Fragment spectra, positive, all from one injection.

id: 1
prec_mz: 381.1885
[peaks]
106.0574 (109)
121.0684 (107)
125.0930 (130) = C6H14NaO+
135.9739 (100)
141.0953 (96)
153.0918 (96)
167.0636 (95)
169.0824 (112) = C7H14NaO3+
181.0833 (264) = C8H14NaO3+
183.1004 (408) = C10H15O3+
195.0682 (124)
195.0965 (95)
197.0467 (96)
208.0868 (130) = C15H12O+•
211.0973 (184)
214.0690 (105)
218.9888 (109)
221.0768 (126) = C10H14NaO4+
223.0937 (1000) = C10H16NaO4+
223.1295 (112) = C11H20NaO3+
224.0967 (96)
225.1096 (287) = C10H18NaO4+
232.0960 (96)
243.0704 (112)
250.1212 (107)
293.0855 (100)
301.0925 (100)
363.3082 (182)
-> Ion formula probably C18H30NaO7+. (p = 0.54). It comes off at 1.7 min.

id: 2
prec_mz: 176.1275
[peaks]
81.0706 (54)
87.0402 (55)
97.0639 (296) = C6H9O+ (loss of C2H9NO2)
98.0655 (50)
99.0795 (138) = C6H11O+ (loss of C2H7NO2)
99.0926 (55)
111.0422 (51)
113.0601 (54) = C6H9O2+ (loss of C2H9NO)
113.0938 (85)
115.0728 (50)
119.0450 (58)
120.0927 (51)
123.0031 (49)
123.0795 (89) = C8H11O+ (loss of 2 H2O + NH3)
127.9663 (60)
129.0517 (48)
141.0552 (48)
141.0904 (1000) = C8H13O2+ (loss of H2O + NH3)
141.1160 (48)
142.0940 (120)
158.0055 (49)
159.1014 (585) = C8H15O3+ (loss of NH3)
159.1261 (71)
160.1022 (117)
161.1847 (48)
164.9874 (45)
169.1729 (56)
176.1273 (162) = C8H18NO3+ precursor
-> Composition C8H18NO3+; not identified further. This scan alone may not settle the call. (p = 0.95). It comes off at 1.8 min.

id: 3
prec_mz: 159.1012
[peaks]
95.0842 (74) = C7H11+ (loss of CH2O2 + H2O)
97.0634 (188) = C6H9O+ (loss of C2H6O2)
98.0681 (31)
99.0781 (70)
113.0967 (93)
123.0806 (38)
141.0906 (1000) = C8H13O2+ (loss of H2O)
142.0945 (99)
159.1009 (194) = C8H15O3+ precursor
-> Composition C8H15O3+; not identified further. This scan alone may not settle the call. (p = 0.96). It comes off at 1.8 min.

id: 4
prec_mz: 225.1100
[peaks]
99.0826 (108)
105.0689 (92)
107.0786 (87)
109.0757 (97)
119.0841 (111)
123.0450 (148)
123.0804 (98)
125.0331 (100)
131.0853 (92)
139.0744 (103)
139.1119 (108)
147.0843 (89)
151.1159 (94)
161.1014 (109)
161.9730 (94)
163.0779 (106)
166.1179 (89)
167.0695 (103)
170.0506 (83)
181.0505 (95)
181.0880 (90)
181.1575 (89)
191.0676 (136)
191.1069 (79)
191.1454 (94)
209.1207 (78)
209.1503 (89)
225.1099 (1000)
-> Ion formula probably C10H18NaO4+. The call may need more than this one scan. It comes off at 1.8 min.

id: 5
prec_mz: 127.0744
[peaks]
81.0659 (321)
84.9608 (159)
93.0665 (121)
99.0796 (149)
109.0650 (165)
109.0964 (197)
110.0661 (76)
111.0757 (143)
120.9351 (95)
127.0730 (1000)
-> Neutral losses: CO to 99.0796. Fragments with one fitting formula: 109.0650 C7H9O+. It comes off at 1.8 min.

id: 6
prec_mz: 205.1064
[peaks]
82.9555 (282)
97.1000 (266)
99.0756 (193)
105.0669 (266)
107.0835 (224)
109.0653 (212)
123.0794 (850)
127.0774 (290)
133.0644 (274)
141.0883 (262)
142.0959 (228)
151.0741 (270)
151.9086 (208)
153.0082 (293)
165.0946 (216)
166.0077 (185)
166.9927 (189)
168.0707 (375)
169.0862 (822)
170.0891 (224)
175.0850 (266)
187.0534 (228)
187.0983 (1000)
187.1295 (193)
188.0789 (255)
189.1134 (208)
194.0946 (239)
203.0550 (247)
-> Composition C9H17O5+; not identified further. This scan alone may not settle the call. Much of the strong signal is not assigned to this ion. It comes off at 1.9 min.

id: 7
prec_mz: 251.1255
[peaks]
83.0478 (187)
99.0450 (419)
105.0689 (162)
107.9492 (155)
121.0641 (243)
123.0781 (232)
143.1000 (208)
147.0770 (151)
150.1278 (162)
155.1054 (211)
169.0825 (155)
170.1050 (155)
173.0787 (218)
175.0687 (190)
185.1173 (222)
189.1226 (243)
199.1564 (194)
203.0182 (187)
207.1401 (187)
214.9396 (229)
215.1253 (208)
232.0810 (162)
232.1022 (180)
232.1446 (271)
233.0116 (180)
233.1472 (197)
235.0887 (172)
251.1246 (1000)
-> Ion formula probably C12H20NaO4+. Another ion of the same compound would help confirm this. It comes off at 1.9 min.

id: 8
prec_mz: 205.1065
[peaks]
96.0880 (118)
99.0766 (92)
105.0365 (93)
109.8847 (113)
111.0778 (111)
112.0815 (143)
123.0806 (358) = C8H11O+ (loss of CH6O4)
127.0718 (189)
140.0794 (90)
141.0900 (169) = C8H13O2+ (loss of CH2O2 + H2O)
142.0887 (95)
147.0360 (88)
149.0604 (90)
151.0750 (365) = C9H11O2+ (loss of 3 H2O)
151.1060 (104)
158.0304 (92)
160.9878 (92)
165.0460 (93)
168.1103 (101)
169.0862 (536) = C9H13O3+ (loss of 2 H2O)
173.0629 (86)
174.1761 (118)
177.7834 (106)
187.0949 (1000) = C9H15O4+ (loss of H2O)
188.0687 (150)
188.0981 (342)
189.1084 (129)
197.0300 (97)
-> Ion formula probably C9H17O5+. (p = 0.57). It comes off at 1.9 min.

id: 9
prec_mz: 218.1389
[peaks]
99.0423 (94)
105.0424 (31)
109.1000 (43) = C8H13+
123.0814 (72)
125.0565 (65)
127.0729 (59)
139.0749 (40) = C8H11O2+ (loss of C2H9NO2)
141.0903 (107) = C8H13O2+ (loss of C2H7NO2)
147.0788 (38)
155.1072 (96)
159.1043 (52)
165.0916 (135)
167.0725 (37)
167.1048 (72)
181.0872 (34)
183.1015 (1000) = C10H15O3+ (loss of H2O + NH3)
184.1046 (118)
185.1176 (80)
200.1290 (38)
201.1114 (194) = C10H17O4+ (loss of NH3)
203.0872 (49)
218.1390 (121) = C10H20NO4+ precursor
-> Likely formula C10H16O4 ([M+NH4]+, ion C10H20NO4+). This scan alone may not settle the call. (p = 0.92). It comes off at 1.9 min.
Possible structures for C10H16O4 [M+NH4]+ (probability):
6,9-dioxo-decanoic acid, CC(=O)CCC(=O)CCCCC(=O)O, p=6%
2-[1-(carboxymethyl)cyclohexyl]acetic acid, O=C(O)CC1(CC(=O)O)CCCCC1, p=4%
CC12CCC3(C)C(C)(OOC3(C)O1)O2, p=3%
not listed, p=87%

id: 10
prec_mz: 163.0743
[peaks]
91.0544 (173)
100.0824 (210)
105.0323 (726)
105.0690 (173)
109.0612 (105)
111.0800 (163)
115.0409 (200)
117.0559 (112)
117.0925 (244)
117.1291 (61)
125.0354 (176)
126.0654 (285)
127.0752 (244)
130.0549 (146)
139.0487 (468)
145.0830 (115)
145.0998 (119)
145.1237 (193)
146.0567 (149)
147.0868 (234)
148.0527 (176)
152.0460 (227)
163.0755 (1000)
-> Fragments with one fitting formula: 127.0752 C7H11O2+, 105.0690 C8H9+, 91.0544 C7H7+. Often a marker: 91.0544 (benzyl or tropylium); isomers are possible. It comes off at 2.0 min.

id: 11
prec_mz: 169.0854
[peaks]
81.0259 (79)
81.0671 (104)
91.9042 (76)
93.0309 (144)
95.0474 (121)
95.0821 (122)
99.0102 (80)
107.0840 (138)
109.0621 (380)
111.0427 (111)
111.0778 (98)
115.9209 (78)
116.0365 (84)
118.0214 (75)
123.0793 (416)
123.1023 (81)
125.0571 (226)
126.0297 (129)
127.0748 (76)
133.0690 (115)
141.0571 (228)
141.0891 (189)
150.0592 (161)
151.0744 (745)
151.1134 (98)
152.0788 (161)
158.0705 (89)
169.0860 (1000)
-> Ion formula probably C9H13O3+. It comes off at 2.0 min.

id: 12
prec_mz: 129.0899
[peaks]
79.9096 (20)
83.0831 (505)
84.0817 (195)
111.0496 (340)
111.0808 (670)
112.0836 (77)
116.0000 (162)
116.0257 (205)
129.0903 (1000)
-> Neutral losses: CH2O2 to 83.0831. Fragments with one fitting formula: 111.0808 C7H11O+. It comes off at 2.1 min.

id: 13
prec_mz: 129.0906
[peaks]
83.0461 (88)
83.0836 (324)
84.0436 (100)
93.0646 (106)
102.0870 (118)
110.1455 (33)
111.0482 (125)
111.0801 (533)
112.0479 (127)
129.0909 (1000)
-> Likely formula C7H12O2 ([M+H]+, ion C7H13O2+). It comes off at 2.2 min.

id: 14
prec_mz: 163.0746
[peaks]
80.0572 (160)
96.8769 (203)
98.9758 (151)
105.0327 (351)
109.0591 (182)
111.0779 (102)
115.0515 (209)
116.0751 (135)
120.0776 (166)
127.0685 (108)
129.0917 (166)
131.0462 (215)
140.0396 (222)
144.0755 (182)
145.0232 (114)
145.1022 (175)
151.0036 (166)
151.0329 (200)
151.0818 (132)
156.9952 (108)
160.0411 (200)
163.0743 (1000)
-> Ion formula probably C10H11O2+. This scan alone may not settle the call. Much of the strong signal is not assigned to this ion. It comes off at 2.2 min.

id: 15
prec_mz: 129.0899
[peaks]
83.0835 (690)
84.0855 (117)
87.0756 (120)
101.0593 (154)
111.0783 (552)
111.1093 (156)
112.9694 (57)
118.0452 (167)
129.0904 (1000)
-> Composition C7H13O2+; not identified further. It comes off at 2.2 min.

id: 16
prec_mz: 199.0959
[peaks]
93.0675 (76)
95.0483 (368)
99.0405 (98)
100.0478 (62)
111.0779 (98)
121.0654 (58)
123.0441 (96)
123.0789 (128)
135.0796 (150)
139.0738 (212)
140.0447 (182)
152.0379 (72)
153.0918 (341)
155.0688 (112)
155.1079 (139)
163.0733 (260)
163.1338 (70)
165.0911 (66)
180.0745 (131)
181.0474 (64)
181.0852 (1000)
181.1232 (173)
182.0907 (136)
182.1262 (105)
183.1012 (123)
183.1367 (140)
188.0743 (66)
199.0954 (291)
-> Composition C10H15O4+; not identified further. It comes off at 2.3 min.

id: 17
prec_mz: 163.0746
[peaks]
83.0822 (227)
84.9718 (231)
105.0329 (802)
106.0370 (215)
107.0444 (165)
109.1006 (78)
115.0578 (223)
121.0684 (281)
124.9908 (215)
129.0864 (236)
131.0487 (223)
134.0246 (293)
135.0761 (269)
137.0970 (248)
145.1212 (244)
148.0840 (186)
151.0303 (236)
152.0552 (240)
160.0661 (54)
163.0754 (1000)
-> Ion formula probably C10H11O2+. This scan alone may not settle the call. Much of the strong signal is not assigned to this ion. It comes off at 2.4 min.

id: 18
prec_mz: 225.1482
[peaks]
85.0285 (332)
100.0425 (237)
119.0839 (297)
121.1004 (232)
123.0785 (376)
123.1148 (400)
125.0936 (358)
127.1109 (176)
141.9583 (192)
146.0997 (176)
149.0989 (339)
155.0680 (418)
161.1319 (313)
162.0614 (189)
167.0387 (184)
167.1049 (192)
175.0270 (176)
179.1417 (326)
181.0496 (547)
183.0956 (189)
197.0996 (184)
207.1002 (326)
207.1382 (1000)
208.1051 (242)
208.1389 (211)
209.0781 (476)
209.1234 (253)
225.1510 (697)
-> Neutral losses: CH2O2 to 179.1417, CH2O2 + H2O to 161.1319. Fragments with one fitting formula: 161.1319 C12H17+, 121.1004 C9H13+, 85.0285 C4H5O2+. It comes off at 2.5 min.

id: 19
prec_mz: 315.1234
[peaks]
105.0329 (121) = C7H5O+ benzoyl
106.0377 (31)
126.0900 (36)
149.0594 (1000) = C9H9O2+ (piece *CCOC(=O)c1ccccc1)
150.0623 (113)
153.0880 (30)
209.1174 (33)
251.1344 (33)
296.1918 (60)
313.1692 (31)
-> [M+H]+ of C18H18O5, probably Diethylene glycol dibenzoate, O=C(OCCOCCOC(=O)c1ccccc1)c1ccccc1. This scan alone may not settle the call. (p = 0.83). It comes off at 2.6 min.
Possible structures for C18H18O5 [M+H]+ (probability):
Diethylene glycol dibenzoate, O=C(OCCOCCOC(=O)c1ccccc1)c1ccccc1, p=83%
not listed, p=17%

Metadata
Organism or sample type: Homo sapiens
Instrument: maXis
Preparation in this study: Swab samples analyzed by LC-MS on a C18 column in positive mode, maXis instrument.
Material: skin swab, hand
Method: C18 column, positive mode, maXis
Project: Surferbiome London
Accession: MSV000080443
